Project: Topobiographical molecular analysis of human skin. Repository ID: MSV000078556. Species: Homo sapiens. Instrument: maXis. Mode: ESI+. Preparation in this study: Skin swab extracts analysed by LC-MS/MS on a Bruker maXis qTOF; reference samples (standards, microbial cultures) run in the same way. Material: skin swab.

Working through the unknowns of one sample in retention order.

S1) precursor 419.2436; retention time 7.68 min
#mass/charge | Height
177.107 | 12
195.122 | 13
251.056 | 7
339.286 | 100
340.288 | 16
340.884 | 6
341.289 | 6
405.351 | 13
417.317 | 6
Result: Ion C19H40NaO6S+, likely [M+Na]+ of C19H40O6S; structure open. Another ion of the same compound would help confirm this. (p = 0.75).
Fragment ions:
- 195.122 = C8H19O5+
- 251.056 = C7H16NaO6S+
- 339.286 = C19H40NaO3+

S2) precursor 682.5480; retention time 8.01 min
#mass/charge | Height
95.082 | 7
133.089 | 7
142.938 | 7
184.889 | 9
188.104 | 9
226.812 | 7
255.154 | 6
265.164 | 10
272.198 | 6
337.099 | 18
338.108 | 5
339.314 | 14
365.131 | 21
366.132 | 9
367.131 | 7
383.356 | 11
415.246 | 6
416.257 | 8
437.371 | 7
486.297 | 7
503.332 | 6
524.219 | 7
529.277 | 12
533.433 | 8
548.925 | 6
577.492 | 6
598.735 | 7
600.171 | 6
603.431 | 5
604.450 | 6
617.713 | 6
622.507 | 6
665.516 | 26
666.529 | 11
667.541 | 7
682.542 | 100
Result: Tentative composition C36H76NO10+. Another ion of the same compound would help confirm this.

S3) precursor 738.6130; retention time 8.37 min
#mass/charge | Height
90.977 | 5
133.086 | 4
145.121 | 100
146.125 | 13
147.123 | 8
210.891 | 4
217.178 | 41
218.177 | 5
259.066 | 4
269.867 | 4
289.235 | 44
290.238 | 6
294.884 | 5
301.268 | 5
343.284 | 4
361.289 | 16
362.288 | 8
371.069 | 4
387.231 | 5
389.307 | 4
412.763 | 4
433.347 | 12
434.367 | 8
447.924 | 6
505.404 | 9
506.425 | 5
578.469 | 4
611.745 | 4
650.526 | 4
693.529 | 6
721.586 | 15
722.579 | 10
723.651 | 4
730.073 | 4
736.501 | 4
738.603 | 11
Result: Tentative composition C40H84NO10+. (p = 0.53).
Ranked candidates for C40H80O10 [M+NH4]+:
- 1,6,11,16,21,26,31,36,41,46-decaoxacyclopentacontane, C1CCOCCCCOCCCCOCCCCOCCCCOCCCCOCCCCOCCCCOCCCCOCCCCOC1 0.48
- something else 0.52
Fragment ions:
- 145.121 = C8H17O2+
- 217.178 = C12H25O3+
- 289.235 = C16H33O4+
- 343.284 = C20H39O4+
- 362.288 = C19H40NO5+
- 433.347 = C24H49O6+
- 505.404 = C28H57O7+
- 721.586 = C40H81O10+
- 722.579 = C39H80NO10+
- 738.603 = C40H84NO10+ precursor

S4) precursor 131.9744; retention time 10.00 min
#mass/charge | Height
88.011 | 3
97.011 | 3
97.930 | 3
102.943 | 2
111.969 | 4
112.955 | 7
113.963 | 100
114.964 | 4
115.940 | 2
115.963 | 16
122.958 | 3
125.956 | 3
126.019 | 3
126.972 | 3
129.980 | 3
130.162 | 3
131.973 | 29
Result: Reads as inorganic or metal-containing ion. (p = 0.80)
